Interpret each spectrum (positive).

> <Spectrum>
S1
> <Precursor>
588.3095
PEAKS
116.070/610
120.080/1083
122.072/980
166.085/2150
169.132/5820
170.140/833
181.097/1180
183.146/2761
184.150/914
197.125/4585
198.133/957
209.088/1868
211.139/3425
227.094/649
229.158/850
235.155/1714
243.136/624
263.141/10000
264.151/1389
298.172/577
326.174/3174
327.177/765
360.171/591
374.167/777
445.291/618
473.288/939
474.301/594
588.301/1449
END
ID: Low-mass fragments fit 120.080 C8H10N+, 116.070 C5H10NO2+. Elutes at 226 s.

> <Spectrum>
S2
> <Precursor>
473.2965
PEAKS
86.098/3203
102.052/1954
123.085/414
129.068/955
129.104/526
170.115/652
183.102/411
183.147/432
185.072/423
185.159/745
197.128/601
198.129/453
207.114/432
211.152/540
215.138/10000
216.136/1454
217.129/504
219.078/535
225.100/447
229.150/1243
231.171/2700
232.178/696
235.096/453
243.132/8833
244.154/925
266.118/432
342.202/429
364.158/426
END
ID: Likely formula C22H40N4O7 ([M+H]+, ion C22H41N4O7+). (p = 0.89). Elutes at 229 s.
Peak formulas, by exact mass: 244.154: C12H22NO4+ | 243.132: C11H19N2O4+ | 232.178: C14H22N3+ | 225.100: C14H13N2O+ | 217.129: C8H17N4O3+ | 215.138: C10H19N2O3+ | 207.114: C16H15+ | 197.128: C10H17N2O2+ | 183.147: C10H19N2O+ | 183.102: C10H15O3+

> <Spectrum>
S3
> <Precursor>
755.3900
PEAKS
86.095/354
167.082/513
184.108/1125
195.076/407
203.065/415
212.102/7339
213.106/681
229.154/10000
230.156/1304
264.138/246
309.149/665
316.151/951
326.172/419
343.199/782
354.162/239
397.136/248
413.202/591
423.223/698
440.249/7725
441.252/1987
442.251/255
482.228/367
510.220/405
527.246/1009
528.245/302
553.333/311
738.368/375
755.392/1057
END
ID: Likely formula C33H54N8O12 ([M+H]+, ion C33H55N8O12+). (p = 0.86). Elutes at 230 s.
Peak formulas, by exact mass: 755.392: precursor | 510.220: C22H32N5O9+ | 229.154: C11H21N2O3+ | 212.102: C9H14N3O3+ | 195.076: C9H11N2O3+ | 184.108: C8H14N3O2+ | 167.082: C8H11N2O2+

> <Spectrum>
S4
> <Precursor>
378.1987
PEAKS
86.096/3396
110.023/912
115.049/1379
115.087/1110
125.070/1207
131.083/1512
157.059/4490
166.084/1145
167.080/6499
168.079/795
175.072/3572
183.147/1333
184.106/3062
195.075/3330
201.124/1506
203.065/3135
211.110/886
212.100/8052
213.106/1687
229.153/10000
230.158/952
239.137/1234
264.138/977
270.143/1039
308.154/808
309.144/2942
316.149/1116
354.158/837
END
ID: Probably not a sample metabolite as such: magnesium adduct ion, MgC18H30N2O5+. (p = 0.60). Elutes at 231 s.

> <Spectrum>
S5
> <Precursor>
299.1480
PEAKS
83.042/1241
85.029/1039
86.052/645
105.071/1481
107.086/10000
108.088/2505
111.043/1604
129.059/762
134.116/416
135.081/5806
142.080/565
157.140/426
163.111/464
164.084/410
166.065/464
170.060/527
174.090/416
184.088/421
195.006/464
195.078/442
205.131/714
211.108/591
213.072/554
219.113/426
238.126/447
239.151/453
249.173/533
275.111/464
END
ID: Best ion formula, uncertain: C15H23O6+. (p = 0.57). Elutes at 234 s.
Peak formulas, by exact mass: 195.078: C14H11O+ | 163.111: C11H15O+ | 135.081: C9H11O+ | 111.043: C6H7O2+ | 107.086: C8H11+ | 105.071: C8H9+ | 85.029: C4H5O2+

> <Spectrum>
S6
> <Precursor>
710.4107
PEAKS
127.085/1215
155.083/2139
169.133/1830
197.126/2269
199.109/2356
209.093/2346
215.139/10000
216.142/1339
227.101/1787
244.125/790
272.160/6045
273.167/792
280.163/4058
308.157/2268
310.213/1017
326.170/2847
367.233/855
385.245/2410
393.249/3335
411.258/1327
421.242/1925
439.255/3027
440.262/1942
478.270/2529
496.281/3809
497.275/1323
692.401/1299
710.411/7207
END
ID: [M+H]+ of C33H55N7O10; a weak lead is CC(C)CC(NC(=O)C(NC(=O)C1CCCN1C(=O)C(N)CCC(=O)O)C(C)C)C(=O)NCC(=O)N1CCCC1C(=O)NC(C(=O)O)C(C)C or something close to it. Class: Polypeptides. (p = 0.66). Elutes at 235 s.
Structure candidates for C33H55N7O10 [M+H]+, most likely first: CC(C)CC(NC(=O)C(NC(=O)C1CCCN1C(=O)C(N)CCC(=O)O)C(C)C)C(=O)NCC(=O)N1CCCC1C(=O)NC(C(=O)O)C(C)C: 0.66 | other: 0.34
Peak formulas, by exact mass: 710.411: precursor | 244.125: C5H18N5O6+ | 227.101: C10H15N2O4+ | 215.139: C10H19N2O3+ | 169.133: C9H17N2O+

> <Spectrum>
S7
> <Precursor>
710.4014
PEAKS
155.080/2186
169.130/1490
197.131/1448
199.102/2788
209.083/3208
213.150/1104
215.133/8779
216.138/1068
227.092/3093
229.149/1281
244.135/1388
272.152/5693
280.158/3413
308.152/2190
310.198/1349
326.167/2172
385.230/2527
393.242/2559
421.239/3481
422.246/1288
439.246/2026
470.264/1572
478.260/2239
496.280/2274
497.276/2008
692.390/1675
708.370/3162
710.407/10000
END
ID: Composition C33H56N7O10+; not identified further. Class: Polypeptides. This scan alone may not settle the call. (p = 0.92). Elutes at 237 s.
Peak formulas, by exact mass: 710.407: precursor | 692.390: C33H54N7O9+ | 308.152: C17H18N5O+ | 280.158: C9H22N5O5+ | 199.102: C4H15N4O5+ | 197.131: C15H17+ | 155.080: C7H11N2O2+

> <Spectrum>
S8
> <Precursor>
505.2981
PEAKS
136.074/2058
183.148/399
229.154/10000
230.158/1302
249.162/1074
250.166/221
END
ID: [M+H]+ of C26H40N4O6; a weak lead is CCC(C)C(NC(=O)C1CCCN1C(=O)C(NC(=O)C(N)Cc1ccc(O)cc1)C(C)CC)C(=O)O or something close to it. Class: Polypeptides. (p = 0.53). Elutes at 238 s.
Structure candidates for C26H40N4O6 [M+H]+, most likely first: CCC(C)C(NC(=O)C1CCCN1C(=O)C(NC(=O)C(N)Cc1ccc(O)cc1)C(C)CC)C(=O)O: 0.38 | CCC(C)C(NC(=O)C1CCCN1C(=O)C(CC(C)C)NC(=O)C(N)Cc1ccc(O)cc1)C(=O)O (in silico): 0.03 | CCC(C)C(NC(=O)C(N)Cc1ccc(O)cc1)C(=O)N1CCCC1C(=O)NC(CC(C)C)C(=O)O (in silico): 0.03 | other: 0.56
Peak formulas, by exact mass: 249.162: C19H21+ | 229.154: C11H21N2O3+ | 136.074: C8H10NO+

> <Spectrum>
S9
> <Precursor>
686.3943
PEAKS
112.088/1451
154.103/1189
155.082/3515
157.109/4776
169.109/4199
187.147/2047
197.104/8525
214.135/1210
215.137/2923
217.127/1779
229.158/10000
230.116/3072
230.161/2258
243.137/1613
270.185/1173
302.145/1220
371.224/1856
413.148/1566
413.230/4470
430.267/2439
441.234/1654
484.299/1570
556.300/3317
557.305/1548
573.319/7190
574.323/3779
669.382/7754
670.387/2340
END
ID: Likely formula C33H51N9O7 ([M+H]+, ion C33H52N9O7+). This scan alone may not settle the call. (p = 0.78). Elutes at 239 s.
Structure candidates for C33H51N9O7 [M+H]+, most likely first: CCC(C)C(NC(=O)C1CCCN1C(=O)C(Cc1ccccc1)NC(=O)C1CCCN1C(=O)CNC(=O)C(N)CCCNC(=N)N)C(=O)O: 0.33 | other: 0.67
Peak formulas, by exact mass: 573.319: C32H41N6O4+ | 413.148: C14H21N8O7+ | 243.137: C16H19O2+ | 230.116: C14H16NO2+ | 229.158: C16H21O+ | 215.137: C10H19N2O3+ | 187.147: C14H19+ | 169.109: C7H13N4O+ | 155.082: C7H11N2O2+

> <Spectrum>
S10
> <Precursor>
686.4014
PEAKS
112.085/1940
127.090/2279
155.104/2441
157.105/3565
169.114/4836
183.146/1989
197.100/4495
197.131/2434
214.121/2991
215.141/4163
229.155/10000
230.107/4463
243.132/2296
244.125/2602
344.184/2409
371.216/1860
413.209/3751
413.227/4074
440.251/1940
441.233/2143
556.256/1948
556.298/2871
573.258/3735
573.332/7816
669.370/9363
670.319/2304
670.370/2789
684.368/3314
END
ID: [M+H]+ of C33H51N9O7; a weak lead is CCC(C)C(NC(=O)C1CCCN1C(=O)C(Cc1ccccc1)NC(=O)C1CCCN1C(=O)CNC(=O)C(N)CCCNC(=N)N)C(=O)O or something close to it. This scan alone may not settle the call. (p = 0.63). Elutes at 241 s.
Structure candidates for C33H51N9O7 [M+H]+, most likely first: CCC(C)C(NC(=O)C1CCCN1C(=O)C(Cc1ccccc1)NC(=O)C1CCCN1C(=O)CNC(=O)C(N)CCCNC(=N)N)C(=O)O: 0.63 | other: 0.37
Peak formulas, by exact mass: 669.370: C33H49N8O7+ | 573.332: C31H41N8O3+ | 556.256: C25H34N9O6+ | 413.209: C23H29N2O5+ | 229.155: C11H21N2O3+ | 215.141: C15H19O+ | 214.121: C14H16NO+ | 197.131: C15H17+ | 197.100: C7H17O6+ | 112.085: C5H10N3+

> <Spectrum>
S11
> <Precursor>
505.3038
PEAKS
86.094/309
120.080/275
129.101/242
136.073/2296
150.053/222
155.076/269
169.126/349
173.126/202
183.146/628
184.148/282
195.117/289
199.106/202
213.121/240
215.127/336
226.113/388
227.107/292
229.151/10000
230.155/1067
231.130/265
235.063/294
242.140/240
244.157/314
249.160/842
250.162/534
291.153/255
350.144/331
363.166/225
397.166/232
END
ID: Composition C26H41N4O6+; not identified further. This scan alone may not settle the call. Much of the strong signal is not assigned to this ion. Elutes at 241 s.

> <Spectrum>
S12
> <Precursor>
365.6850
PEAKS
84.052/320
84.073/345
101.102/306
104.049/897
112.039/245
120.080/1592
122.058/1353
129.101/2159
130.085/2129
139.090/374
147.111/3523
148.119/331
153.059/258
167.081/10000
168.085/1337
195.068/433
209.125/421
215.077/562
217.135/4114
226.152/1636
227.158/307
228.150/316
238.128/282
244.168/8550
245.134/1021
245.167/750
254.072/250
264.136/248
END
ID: Low-mass fragments fit 147.111 C6H15N2O2+, 120.080 C8H10N+. Possible markers: 120.080 (phenylalanine immonium). Elutes at 242 s.

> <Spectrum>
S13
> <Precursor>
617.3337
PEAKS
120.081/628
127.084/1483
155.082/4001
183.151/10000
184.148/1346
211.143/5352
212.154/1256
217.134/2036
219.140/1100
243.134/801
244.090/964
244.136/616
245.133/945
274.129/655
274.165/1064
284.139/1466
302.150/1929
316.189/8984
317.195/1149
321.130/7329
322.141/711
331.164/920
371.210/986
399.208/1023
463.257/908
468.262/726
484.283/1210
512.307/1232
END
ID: Best ion formula, uncertain: C30H45N6O8+. This scan alone may not settle the call. (p = 0.74). Elutes at 242 s.
Peak formulas, by exact mass: 463.257: C28H35N2O4+ | 399.208: C19H31N2O7+ | 371.210: C13H31N4O8+ | 316.189: C19H26NO3+ | 217.134: C13H17N2O+ | 211.143: C11H19N2O2+ | 120.081: C8H10N+

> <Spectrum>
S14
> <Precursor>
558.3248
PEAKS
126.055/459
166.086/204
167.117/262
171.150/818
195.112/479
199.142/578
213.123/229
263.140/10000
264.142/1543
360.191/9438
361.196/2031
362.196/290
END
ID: [M+H]+ of C29H43N5O6; probably CC(C)C(N)C(=O)NC(C(=O)N1CCCC1C(=O)N1CCCC1C(=O)NC(Cc1ccccc1)C(=O)O)C(C)C or a near isomer. Class: Polypeptides. (p = 0.78). Elutes at 245 s.
Structure candidates for C29H43N5O6 [M+H]+, most likely first: CC(C)C(N)C(=O)NC(C(=O)N1CCCC1C(=O)N1CCCC1C(=O)NC(Cc1ccccc1)C(=O)O)C(C)C: 0.78 | other: 0.22
Peak formulas, by exact mass: 360.191: C19H26N3O4+ | 195.112: C10H15N2O2+ | 126.055: C6H8NO2+

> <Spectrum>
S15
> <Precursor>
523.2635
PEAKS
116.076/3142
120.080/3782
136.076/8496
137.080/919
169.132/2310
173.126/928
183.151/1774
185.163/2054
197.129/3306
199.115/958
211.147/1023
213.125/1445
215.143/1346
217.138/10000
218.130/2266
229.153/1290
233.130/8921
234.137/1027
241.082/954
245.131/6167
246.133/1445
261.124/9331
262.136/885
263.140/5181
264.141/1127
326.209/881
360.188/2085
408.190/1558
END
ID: Low-mass fragments fit 136.076 C8H10NO+. Possible markers: 136.076 (tyrosine immonium). Elutes at 246 s.

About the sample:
Species: Staphylococcus aureus
Instrument: impact
This injection: time: 3.00 h; medium: RPMI + 10% LB; method: positive polarity, MS2; strain: D712
Study: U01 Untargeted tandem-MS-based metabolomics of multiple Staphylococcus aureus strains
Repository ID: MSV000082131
